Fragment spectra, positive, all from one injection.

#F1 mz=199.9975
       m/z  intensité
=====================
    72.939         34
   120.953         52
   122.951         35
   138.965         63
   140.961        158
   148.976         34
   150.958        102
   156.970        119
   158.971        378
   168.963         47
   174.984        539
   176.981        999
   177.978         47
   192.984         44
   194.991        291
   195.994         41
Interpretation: Reads as inorganic or metal-containing ion. Retention 0.0 min.

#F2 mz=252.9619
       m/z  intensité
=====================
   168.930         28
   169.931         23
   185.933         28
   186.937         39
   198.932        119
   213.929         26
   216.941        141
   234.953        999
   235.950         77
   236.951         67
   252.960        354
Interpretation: Reads as inorganic or metal-containing ion. Retention 0.1 min.

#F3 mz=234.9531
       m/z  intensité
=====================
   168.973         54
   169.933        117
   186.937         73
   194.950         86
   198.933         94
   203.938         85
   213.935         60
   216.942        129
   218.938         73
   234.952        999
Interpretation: Reads as inorganic or metal-containing ion. Retention 0.1 min.

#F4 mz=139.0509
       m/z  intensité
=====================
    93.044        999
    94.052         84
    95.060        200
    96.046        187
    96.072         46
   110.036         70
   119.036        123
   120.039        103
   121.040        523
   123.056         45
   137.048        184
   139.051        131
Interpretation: [M+H]+ of C6H6N2O2, probably Urocanic acid, O=C(O)C=Cc1cnc[nH]1. Class: Azoles. Retention 0.3 min.
Peaks:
- 121.040 C6H5N2O+ loss of H2O
- 96.046 C5H6NO+ loss of HNCO
- 95.060 C5H7N2+ loss of CO2
- 93.044 C5H5N2+ loss of CH2O2
Ranked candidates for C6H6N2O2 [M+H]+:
- Urocanic acid, O=C(O)C=Cc1cnc[nH]1: 0.81
- 2-(1H-pyrimidin-6-ylidene)acetic acid, O=C(O)C=C1C=CN=CN1: 0.06
- not listed: 0.13

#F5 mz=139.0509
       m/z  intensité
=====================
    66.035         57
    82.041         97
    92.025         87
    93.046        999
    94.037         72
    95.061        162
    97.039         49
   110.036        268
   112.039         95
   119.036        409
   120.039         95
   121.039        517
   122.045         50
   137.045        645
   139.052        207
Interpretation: [M+H]+ of C6H6N2O2, probably Urocanic acid, O=C(O)C=Cc1cnc[nH]1. Class: Azoles. Retention 0.4 min.
Peaks:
- 121.039 C6H5N2O+ loss of H2O
- 112.039 C5H6NO2+ loss of HCN
- 97.039 C4H5N2O+ loss of C2H2O
- 95.061 C5H7N2+ loss of CO2
- 93.046 C5H5N2+ loss of CH2O2
- 66.035 C4H4N+ loss of C2H3NO2
Ranked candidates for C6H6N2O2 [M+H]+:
- Urocanic acid, O=C(O)C=Cc1cnc[nH]1: 0.83
- 2-(1H-pyrimidin-6-ylidene)acetic acid, O=C(O)C=C1C=CN=CN1: 0.06
- not listed: 0.11

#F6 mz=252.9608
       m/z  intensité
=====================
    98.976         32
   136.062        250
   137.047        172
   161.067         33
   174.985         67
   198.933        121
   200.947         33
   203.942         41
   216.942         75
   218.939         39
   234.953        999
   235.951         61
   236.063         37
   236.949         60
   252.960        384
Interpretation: Reads as inorganic or metal-containing ion. Retention 0.7 min.

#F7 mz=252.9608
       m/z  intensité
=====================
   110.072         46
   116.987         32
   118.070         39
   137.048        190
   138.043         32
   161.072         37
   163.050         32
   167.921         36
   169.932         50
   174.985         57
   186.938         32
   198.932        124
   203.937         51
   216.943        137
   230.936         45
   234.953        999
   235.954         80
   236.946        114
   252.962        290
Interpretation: Reads as inorganic or metal-containing ion. Retention 0.8 min.

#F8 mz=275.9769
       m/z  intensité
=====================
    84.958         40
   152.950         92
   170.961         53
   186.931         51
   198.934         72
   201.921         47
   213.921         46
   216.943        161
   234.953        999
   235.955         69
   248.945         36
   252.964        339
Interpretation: Reads as inorganic or metal-containing ion. Retention 0.8 min.

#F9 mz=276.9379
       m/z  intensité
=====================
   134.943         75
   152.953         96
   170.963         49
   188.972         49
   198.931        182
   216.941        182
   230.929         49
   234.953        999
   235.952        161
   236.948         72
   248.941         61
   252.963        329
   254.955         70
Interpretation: Reads as inorganic or metal-containing ion. Retention 0.9 min.

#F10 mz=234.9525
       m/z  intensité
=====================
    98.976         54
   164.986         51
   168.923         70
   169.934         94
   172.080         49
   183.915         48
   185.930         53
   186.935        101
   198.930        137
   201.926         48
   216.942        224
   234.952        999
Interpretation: Reads as inorganic or metal-containing ion. This scan alone may not settle the call. Retention 1.2 min.

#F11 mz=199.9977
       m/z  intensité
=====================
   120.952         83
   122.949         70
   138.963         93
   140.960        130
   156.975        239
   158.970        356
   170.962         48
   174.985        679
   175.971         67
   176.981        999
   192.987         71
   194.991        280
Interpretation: Reads as inorganic or metal-containing ion. Retention 1.2 min.

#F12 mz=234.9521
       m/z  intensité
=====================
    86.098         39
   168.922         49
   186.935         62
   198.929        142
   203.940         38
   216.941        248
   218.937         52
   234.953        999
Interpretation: Reads as inorganic or metal-containing ion. Retention 1.2 min.

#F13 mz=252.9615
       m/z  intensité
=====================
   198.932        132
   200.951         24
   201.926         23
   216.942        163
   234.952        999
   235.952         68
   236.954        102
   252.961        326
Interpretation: Reads as inorganic or metal-containing ion. Retention 1.2 min.

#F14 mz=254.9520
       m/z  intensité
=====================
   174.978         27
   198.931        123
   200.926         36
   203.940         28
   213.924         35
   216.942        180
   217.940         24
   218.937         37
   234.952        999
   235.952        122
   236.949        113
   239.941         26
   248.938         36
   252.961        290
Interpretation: Reads as inorganic or metal-containing ion. Retention 1.4 min.

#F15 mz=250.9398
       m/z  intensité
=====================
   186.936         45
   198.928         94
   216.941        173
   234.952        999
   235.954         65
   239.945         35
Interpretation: Reads as inorganic or metal-containing ion. Retention 1.4 min.

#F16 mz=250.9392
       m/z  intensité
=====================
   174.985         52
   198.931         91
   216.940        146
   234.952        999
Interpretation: Reads as inorganic or metal-containing ion. Retention 1.4 min.

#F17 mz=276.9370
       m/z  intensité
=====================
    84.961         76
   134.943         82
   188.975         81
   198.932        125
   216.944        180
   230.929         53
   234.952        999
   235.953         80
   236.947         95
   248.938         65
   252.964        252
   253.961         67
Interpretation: Reads as inorganic or metal-containing ion. Retention 1.4 min.

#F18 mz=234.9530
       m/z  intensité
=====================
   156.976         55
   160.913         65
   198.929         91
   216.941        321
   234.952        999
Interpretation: Reads as inorganic or metal-containing ion. Retention 1.5 min.

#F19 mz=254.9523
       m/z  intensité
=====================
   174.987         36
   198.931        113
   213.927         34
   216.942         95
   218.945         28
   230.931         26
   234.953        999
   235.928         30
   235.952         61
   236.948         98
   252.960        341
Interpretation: Reads as inorganic or metal-containing ion. Retention 1.5 min.

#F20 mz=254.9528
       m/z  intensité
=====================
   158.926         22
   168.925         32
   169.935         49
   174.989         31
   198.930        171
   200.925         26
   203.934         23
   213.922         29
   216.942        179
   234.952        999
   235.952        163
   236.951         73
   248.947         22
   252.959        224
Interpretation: Reads as inorganic or metal-containing ion. Retention 1.6 min.

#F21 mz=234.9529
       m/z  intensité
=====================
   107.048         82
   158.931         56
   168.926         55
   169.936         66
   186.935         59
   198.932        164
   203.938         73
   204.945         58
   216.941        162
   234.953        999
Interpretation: Reads as inorganic or metal-containing ion. Retention 1.6 min.

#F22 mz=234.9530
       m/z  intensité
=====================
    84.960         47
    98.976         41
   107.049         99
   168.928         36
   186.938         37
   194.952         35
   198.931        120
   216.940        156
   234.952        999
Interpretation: Reads as inorganic or metal-containing ion. Retention 1.6 min.

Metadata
Organism: Mus musculus
MS platform: maXis
Preparation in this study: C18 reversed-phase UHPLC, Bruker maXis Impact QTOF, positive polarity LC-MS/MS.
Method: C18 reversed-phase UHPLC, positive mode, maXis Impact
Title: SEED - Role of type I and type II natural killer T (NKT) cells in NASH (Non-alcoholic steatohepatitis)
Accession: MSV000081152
